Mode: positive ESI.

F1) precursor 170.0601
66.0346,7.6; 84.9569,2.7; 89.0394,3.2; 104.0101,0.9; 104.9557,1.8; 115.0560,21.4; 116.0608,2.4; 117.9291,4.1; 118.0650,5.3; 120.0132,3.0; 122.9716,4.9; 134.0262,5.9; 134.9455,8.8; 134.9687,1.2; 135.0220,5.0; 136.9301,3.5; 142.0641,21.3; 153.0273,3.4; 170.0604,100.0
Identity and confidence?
Mass differences fit CO to 142.0641, H2O + NH3 to 135.0220. Best ion formula, uncertain: C11H8NO+. This scan alone may not settle the call. Eluted at 5.5 min.

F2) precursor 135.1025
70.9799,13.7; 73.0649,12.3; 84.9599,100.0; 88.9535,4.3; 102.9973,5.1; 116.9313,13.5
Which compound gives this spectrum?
Best ion formula, uncertain: C6H15O3+. Much of the strong signal is not assigned to this ion. Eluted at 5.6 min.

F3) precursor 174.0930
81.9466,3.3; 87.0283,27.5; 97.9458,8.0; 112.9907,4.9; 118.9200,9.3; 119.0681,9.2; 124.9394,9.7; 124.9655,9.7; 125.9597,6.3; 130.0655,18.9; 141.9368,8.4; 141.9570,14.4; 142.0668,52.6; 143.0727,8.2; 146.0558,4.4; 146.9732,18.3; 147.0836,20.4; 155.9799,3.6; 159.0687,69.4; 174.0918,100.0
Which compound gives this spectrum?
Mass differences fit CH4O to 142.0668. Eluted at 5.6 min.

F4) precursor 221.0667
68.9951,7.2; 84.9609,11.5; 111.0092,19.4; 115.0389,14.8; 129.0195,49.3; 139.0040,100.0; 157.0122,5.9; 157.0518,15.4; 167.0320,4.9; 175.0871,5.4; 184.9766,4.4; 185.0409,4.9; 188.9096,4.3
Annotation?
Ion formula C8H13O7+; adduct and structure open. This scan alone may not settle the call. Eluted at 5.6 min.

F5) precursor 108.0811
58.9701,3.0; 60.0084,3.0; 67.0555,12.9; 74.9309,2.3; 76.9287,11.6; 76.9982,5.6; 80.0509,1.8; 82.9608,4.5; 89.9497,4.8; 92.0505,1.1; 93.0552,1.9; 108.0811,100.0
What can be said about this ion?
Best ion formula, uncertain: C7H10N+. Eluted at 5.7 min.

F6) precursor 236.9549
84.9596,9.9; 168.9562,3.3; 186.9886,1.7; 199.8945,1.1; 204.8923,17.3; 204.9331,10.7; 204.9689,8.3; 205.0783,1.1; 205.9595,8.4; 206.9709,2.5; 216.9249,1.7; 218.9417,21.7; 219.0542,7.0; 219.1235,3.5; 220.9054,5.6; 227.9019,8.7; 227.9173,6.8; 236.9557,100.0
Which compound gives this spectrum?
Reads as inorganic or metal-containing ion. Confidence 0.65. Eluted at 5.8 min.

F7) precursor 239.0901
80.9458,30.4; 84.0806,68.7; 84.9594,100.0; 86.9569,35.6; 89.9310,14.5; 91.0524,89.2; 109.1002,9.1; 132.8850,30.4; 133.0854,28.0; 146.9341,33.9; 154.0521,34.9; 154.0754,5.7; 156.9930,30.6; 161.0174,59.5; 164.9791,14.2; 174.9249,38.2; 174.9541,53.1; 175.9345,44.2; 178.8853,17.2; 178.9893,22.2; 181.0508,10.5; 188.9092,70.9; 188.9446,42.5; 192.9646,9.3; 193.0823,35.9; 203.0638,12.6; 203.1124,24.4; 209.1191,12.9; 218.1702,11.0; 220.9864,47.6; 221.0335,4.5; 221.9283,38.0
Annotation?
Mass differences fit HCl to 203.1124. Eluted at 5.8 min.

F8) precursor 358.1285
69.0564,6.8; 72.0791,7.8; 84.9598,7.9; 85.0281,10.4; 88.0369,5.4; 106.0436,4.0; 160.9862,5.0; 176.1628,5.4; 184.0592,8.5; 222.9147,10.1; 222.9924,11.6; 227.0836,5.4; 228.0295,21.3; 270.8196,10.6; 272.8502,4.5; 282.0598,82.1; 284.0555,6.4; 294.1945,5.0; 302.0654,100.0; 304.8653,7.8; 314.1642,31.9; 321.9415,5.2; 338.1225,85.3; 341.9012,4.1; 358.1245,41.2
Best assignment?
Mass differences fit HF to 338.1225, C4H8 to 302.0654. Eluted at 5.9 min.

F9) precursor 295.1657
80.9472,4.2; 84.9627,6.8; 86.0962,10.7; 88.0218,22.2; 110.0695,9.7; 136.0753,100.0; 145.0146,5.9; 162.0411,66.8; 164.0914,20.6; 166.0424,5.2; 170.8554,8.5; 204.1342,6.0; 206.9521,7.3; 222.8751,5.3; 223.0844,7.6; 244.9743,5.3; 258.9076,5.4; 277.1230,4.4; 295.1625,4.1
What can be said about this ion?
Fragments: 164.0914 C6H14NO4+, 136.0753 C8H10NO+. [M+H]+ of C15H22N2O4; a weak lead is H-Tyr-Leu-OH, CC(C)CC(NC(=O)C(N)Cc1ccc(O)cc1)C(=O)O or something close to it. Class: Carboxylic acids and derivatives. Confidence 0.58. Eluted at 6.0 min.
Candidates for C15H22N2O4 [M+H]+, with the chance of each: H-Tyr-Leu-OH, CC(C)CC(NC(=O)C(N)Cc1ccc(O)cc1)C(=O)O 0.10 | something else 0.90

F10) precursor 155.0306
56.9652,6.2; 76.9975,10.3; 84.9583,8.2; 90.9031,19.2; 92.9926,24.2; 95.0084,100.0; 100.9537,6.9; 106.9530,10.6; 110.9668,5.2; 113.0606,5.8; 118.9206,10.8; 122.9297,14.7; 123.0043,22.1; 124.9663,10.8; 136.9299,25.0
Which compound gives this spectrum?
Mass differences fit CH4O to 123.0043, C2H4O2 to 95.0084. Eluted at 6.1 min.

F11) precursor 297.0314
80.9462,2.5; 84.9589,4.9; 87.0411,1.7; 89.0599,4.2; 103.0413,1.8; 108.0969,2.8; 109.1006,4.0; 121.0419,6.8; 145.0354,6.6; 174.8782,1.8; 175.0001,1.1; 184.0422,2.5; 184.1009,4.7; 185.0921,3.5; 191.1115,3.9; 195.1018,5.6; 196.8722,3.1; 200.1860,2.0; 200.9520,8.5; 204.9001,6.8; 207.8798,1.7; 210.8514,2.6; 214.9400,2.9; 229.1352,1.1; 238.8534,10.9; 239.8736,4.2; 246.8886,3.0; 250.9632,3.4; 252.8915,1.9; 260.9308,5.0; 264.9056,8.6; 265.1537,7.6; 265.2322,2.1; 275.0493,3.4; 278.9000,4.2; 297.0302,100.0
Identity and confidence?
Best ion formula, uncertain: C13H10N2NaO3S+. This ion alone may not settle the call. Eluted at 6.3 min.

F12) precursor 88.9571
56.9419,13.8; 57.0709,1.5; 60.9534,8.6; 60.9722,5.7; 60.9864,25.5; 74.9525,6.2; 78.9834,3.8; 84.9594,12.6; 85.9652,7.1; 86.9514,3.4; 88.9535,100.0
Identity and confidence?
Reads as inorganic or metal-containing ion. Confidence 0.80. Eluted at 6.4 min.

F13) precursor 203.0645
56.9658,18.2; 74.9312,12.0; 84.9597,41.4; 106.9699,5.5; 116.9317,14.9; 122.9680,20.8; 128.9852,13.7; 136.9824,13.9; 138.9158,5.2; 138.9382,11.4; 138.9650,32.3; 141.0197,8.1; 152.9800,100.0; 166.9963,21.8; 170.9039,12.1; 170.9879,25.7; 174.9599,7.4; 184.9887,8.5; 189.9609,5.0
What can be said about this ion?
Likely calcium adduct ion: CaC5H15N4S+. Confidence 0.53. Eluted at 6.5 min.

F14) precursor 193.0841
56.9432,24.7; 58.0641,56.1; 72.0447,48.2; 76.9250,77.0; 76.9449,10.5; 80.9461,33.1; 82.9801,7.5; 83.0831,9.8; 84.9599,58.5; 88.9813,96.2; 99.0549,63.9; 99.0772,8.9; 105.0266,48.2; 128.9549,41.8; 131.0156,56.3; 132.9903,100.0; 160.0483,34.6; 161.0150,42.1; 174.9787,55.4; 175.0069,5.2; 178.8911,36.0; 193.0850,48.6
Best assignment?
Not annotated. Eluted at 7.0 min.

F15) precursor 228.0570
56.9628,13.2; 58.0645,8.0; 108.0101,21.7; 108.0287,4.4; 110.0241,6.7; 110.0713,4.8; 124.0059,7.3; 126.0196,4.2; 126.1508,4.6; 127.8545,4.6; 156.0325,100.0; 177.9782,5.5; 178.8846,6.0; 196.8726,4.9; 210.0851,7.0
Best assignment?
Not annotated. Eluted at 7.1 min.

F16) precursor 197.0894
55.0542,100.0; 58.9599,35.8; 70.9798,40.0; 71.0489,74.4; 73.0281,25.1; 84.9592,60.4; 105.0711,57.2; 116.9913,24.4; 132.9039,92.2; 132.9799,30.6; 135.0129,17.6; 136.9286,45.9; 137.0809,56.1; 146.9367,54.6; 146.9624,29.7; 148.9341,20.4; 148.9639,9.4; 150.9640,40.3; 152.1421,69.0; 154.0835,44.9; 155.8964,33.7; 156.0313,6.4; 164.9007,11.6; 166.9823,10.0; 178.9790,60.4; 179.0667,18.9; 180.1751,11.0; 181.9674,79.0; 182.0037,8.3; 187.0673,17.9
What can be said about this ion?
Mass differences fit HNCO to 154.0835. Eluted at 7.1 min.

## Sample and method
Organism: Mus musculus
MS platform: 6545 Q-TOF LC/MS
Study design: Bronchoalveolar lavage fluid from mice with or without induced acute respiratory distress syndrome (ARDS) was profiled by untargeted metabolomics. ARDS mice were treated with engineered extracellular vesicles carrying IL10 or IL4, compared with LPS-only and sham groups and healthy controls.
Sample: health: healthy; treatment: untreated; extract: chloroform-methanol-water (1:3:1); latitude and longitude as deposited: 40.00 N, 83.02 W; material: bronchoalveolar lavage fluid
Project: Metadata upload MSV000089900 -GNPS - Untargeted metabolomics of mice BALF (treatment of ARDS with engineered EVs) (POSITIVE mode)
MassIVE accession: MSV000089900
